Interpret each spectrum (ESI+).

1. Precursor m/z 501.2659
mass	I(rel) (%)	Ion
84.0446	17	C4H6NO+
86.0974	41	C5H12N+
87.0547	9	C3H7N2O+
120.0804	19	C8H10N+
129.1048	12
130.0517	13
133.0606	30	C4H9N2O3+
147.0779	16
157.1338	23	C8H17N2O+
182.0461	9
185.1275	19
203.1027	100	C8H15N2O4+
204.1074	10
222.1252	9	C11H16N3O2+
241.0804	13
243.1356	20
244.0956	28
244.1298	71	C10H18N3O4+
256.1260	10	C6H18N5O6+
261.1438	15
299.1390	14	C14H21NO6+•
299.1724	55
300.1562	29	C13H22N3O5+
317.1459	76	C12H21N4O6+
373.1374	17	C14H21N4O8+
441.1943	29
484.2646	9
501.2587	21
Interpretation: Tentative composition C21H37N6O8+. Observed at 81 s.

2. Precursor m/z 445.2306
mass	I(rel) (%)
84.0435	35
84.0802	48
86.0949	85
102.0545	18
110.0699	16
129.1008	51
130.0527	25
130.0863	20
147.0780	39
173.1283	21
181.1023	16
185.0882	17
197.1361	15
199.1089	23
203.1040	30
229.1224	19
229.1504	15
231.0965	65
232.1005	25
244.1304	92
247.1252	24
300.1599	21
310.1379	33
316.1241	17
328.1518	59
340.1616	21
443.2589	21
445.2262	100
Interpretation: Fragments with one fitting formula: 102.0545 C4H8NO2+, 84.0802 C5H10N+. Often a marker: 84.0802 (lysine or pipecolate immonium); isomers are possible. No confident formula. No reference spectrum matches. Observed at 81 s.

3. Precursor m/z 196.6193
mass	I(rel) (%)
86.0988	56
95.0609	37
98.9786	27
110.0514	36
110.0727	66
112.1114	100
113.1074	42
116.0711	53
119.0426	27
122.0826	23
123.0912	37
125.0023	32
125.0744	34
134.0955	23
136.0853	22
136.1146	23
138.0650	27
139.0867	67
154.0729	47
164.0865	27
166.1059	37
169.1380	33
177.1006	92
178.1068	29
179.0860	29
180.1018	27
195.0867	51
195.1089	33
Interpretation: No confident formula. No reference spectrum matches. Observed at 83 s.

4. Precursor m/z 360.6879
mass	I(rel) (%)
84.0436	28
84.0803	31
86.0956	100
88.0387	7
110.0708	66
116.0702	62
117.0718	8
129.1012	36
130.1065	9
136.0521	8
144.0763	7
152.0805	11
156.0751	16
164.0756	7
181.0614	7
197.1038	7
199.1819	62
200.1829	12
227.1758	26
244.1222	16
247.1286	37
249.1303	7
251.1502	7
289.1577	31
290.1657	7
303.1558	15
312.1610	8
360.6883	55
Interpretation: Fragments with one fitting formula: 144.0763 C5H10N3O2+, 116.0702 C5H10NO2+, 110.0708 C5H8N3+, 88.0387 C3H6NO2+, 86.0956 C5H12N+, 84.0803 C5H10N+. Often a marker: 110.0708 (histidine immonium), 86.0956 (leucine or isoleucine immonium), 84.0803 (lysine or pipecolate immonium); isomers are possible. No confident formula. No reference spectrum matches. Observed at 83 s.

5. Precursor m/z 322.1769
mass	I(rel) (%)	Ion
120.0809	100	C8H10N+
121.0837	8
219.1498	76	C13H19N2O+
220.1536	12
223.1083	78	C11H15N2O3+ (loss of C5H9NO)
224.1119	9
247.1445	27	C14H19N2O2+ (loss of C2H5NO2)
248.1486	3
322.1764	5	C16H24N3O4+ precursor
Interpretation: [M+H]+ of C16H23N3O4; probably Val-Phe-Gly, CC(C)C(N)C(=O)NC(Cc1ccccc1)C(=O)NCC(=O)O or a near isomer. Likely class: Polypeptides. Observed at 84 s.
Structure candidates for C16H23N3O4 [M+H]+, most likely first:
Val-Phe-Gly, CC(C)C(N)C(=O)NC(Cc1ccccc1)C(=O)NCC(=O)O (79%)
other (21%)

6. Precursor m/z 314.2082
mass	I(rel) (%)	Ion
83.0591	5
84.0428	10
84.0789	12
86.0961	11	C5H12N+
110.0722	19	C5H8N3+
129.1042	9
130.0564	6
136.0742	11
148.0624	8
155.0829	4	C7H11N2O2+
169.1346	100	C9H17N2O+
170.1321	9
173.1373	5
189.1050	6
197.1289	85	C10H17N2O2+
198.1285	8	C14H16N+
201.0977	5
201.1270	4	C14H17O+
213.0972	5
217.1498	8
222.1425	5
223.1559	7
226.1201	7	C10H16N3O3+ (loss of C5H12O)
227.1071	6
287.1326	5
296.2039	9
300.1007	5
314.2092	35	C15H28N3O4+ precursor
Interpretation: Likely formula C15H27N3O4 ([M+H]+, ion C15H28N3O4+). Observed at 84 s.

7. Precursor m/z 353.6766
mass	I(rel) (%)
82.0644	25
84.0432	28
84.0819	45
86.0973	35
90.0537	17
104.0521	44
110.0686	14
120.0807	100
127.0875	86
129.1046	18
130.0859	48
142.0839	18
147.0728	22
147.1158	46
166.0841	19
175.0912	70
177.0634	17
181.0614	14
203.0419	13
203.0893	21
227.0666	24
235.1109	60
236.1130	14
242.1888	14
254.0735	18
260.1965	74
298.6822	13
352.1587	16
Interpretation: Fragments with one fitting formula: 127.0875 C6H11N2O+, 120.0807 C8H10N+, 86.0973 C5H12N+, 84.0819 C5H10N+. Often a marker: 120.0807 (phenylalanine immonium), 86.0973 (leucine or isoleucine immonium), 84.0819 (lysine or pipecolate immonium); isomers are possible. No confident formula. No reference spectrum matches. Observed at 86 s.

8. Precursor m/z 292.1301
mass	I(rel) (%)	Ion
84.0443	12	C4H6NO+
86.0988	8
91.0550	10	C7H7+
119.0496	10	C8H7O+
120.0799	36
129.0989	8
130.0652	11	C9H8N+
132.0810	7	C9H10N+
136.0770	75	C8H10NO+
142.0642	8
144.0816	13	C10H10N+
146.0609	44	C9H8NO+
159.0916	13	C10H11N2+
166.0868	46	C9H12NO2+
170.0591	22
182.0855	7
188.0717	100	C11H10NO2+
189.0720	9
202.0869	8	C12H12NO2+ (loss of C2H6N2O2)
205.0970	92	C11H13N2O2+ (loss of C3H5NO2)
206.0861	7
235.1146	9
245.0953	10
246.1231	24	C13H16N3O2+ (loss of CH2O2)
247.1174	17
268.0977	11
278.1403	9
292.1319	42	C14H18N3O4+ precursor
Interpretation: [M+H]+ of C14H17N3O4; probably NC(CO)C(=O)NC(Cc1c[nH]c2ccccc12)C(=O)O or a near isomer. Likely class: Carboxylic acids and derivatives. Observed at 87 s.
Structure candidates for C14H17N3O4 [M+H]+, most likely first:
NC(CO)C(=O)NC(Cc1c[nH]c2ccccc12)C(=O)O (70%)
NC(COC(=O)C(N)Cc1c[nH]c2ccccc12)C(=O)O (4%)
other (26%)

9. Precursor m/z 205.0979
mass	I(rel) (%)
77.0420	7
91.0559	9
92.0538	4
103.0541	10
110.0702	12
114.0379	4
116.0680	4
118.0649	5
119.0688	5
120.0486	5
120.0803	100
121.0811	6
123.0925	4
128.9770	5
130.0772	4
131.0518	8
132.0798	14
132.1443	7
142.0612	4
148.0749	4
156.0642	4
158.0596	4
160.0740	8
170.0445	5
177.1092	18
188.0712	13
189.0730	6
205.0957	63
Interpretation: Losses from the precursor: NH3 to 188.0712. Formula candidates: C11H13N2O2+, score 0.77. Top candidate: [M+H]+ of C11H12N2O2. Under C11H13N2O2+: fragments: 188.0712 C11H10NO2+, 123.0925 C7H11N2+, 120.0803 C8H10N+, 118.0649 C8H8N+, 103.0541 C8H7+. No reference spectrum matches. Observed at 87 s.

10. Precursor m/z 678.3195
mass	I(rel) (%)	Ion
129.1028	5	C6H13N2O+
130.0495	9	C5H8NO3+
147.0762	14	C5H11N2O3+
165.0776	9	C7H9N4O+
179.0922	11
189.0778	7	C9H9N4O+
190.0619	23	C9H8N3O2+
193.0738	12	C10H11NO3+•
207.0881	14
208.0933	4
217.0712	4
227.1064	4	C15H15O2+
235.0829	64
236.0873	10
244.1304	75
245.1351	11
294.1207	11
302.1463	4
304.1043	32
322.1160	48
323.1170	5
357.2109	6
407.2053	8
417.1920	6
435.1981	35
436.2029	11
675.2834	7
678.3191	100	C29H44N9O10+ precursor
Interpretation: Tentative composition C29H44N9O10+. Observed at 88 s.

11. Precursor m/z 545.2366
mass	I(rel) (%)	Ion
86.0961	25	C5H12N+
112.0874	16	C5H10N3+
120.0813	52	C8H10N+
125.0718	17	C6H9N2O+
129.0656	14	C5H9N2O2+
130.0641	20
132.0826	14
133.0613	23	C4H9N2O3+
140.0875	13
147.0776	16	C5H11N2O3+
157.0563	18
159.0913	42	C10H11N2+
170.0607	22	C11H8NO+
181.0970	19	C9H13N2O2+
185.0551	38
211.1228	16	C14H15N2+
215.1384	14
230.0781	46	C8H12N3O5+
256.1431	29
268.1424	39
283.1135	17
284.1375	71
329.1448	55	C13H21N4O6+
332.1469	16	C13H22N3O7+
399.1629	19	C15H23N6O7+
448.1853	14	C20H26N5O7+ (loss of C5H7NO)
530.2310	23
545.2347	100	C25H33N6O8+ precursor
Interpretation: Tentative composition C25H33N6O8+. Observed at 90 s.

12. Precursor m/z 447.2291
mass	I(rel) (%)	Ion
84.0430	7
84.0834	4
86.0970	12	C5H12N+
102.0553	5	C4H8NO2+
130.0506	20	C5H8NO3+
138.0530	2
147.0761	8	C5H11N2O3+
155.1176	3
157.1377	6
166.0535	9	C5H12NO3S+
172.0840	4
173.1283	8	C8H17N2O2+
199.1092	8	C9H15N2O3+
215.1376	3
219.0739	2
229.1199	2
229.1555	10	C11H21N2O3+
244.1288	14
245.1143	39	C10H17N2O5+
246.1185	6
247.1130	3
258.1090	2
263.1066	100	C10H19N2O4S+
264.1088	10
316.1329	2
360.6863	3
445.2316	3
447.2331	5	C19H35N4O6S+ precursor
Interpretation: Tentative composition C19H35N4O6S+. Observed at 91 s.

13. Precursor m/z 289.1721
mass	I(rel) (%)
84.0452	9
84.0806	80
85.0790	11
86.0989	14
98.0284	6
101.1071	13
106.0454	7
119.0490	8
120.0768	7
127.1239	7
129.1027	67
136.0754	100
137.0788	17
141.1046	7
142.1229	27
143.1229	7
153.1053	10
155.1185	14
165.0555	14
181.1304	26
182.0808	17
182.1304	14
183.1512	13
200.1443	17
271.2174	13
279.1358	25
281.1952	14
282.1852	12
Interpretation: Fragments with one fitting formula: 127.1239 C7H15N2+, 101.1071 C5H13N2+, 84.0806 C5H10N+, 84.0452 C4H6NO+. Often a marker: 84.0806 (lysine or pipecolate immonium); isomers are possible. No confident formula. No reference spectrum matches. Observed at 95 s.

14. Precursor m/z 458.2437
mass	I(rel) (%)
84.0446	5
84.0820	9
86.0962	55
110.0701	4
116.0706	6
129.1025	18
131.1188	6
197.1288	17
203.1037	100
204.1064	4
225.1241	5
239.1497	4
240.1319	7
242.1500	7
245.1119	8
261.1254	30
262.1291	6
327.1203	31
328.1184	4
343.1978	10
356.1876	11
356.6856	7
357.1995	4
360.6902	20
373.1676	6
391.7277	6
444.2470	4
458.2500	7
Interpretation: Fragments with one fitting formula: 131.1188 C6H15N2O+, 116.0706 C5H10NO2+, 86.0962 C5H12N+, 84.0820 C5H10N+. Often a marker: 86.0962 (leucine or isoleucine immonium); isomers are possible. No confident formula. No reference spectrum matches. Observed at 96 s.

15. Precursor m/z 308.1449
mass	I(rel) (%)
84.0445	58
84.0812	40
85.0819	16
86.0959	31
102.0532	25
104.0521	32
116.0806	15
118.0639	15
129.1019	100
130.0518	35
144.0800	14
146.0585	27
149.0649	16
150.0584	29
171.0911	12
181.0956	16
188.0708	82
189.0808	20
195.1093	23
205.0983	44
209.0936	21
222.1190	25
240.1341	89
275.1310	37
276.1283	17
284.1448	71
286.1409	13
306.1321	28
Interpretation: Fragments with one fitting formula: 86.0959 C5H12N+, 84.0812 C5H10N+, 84.0445 C4H6NO+. Often a marker: 86.0959 (leucine or isoleucine immonium), 84.0812 (lysine or pipecolate immonium), 84.0445 (glutamate or glutamine fragment); isomers are possible. No confident formula. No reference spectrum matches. Observed at 99 s.

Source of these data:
Organism or sample type: Escherichia coli
Mass spectrometer: maXis 4G
Preparation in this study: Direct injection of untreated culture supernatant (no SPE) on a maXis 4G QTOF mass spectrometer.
Run details: method: direct injection, maXis 4G; extract: untreated, no SPE; setting: American Gut bloom isolates; material: culture supernatant
Data set: AMG Bloom Attack untreated supernatant
Keywords: bloom, bacteria, cultures
Repository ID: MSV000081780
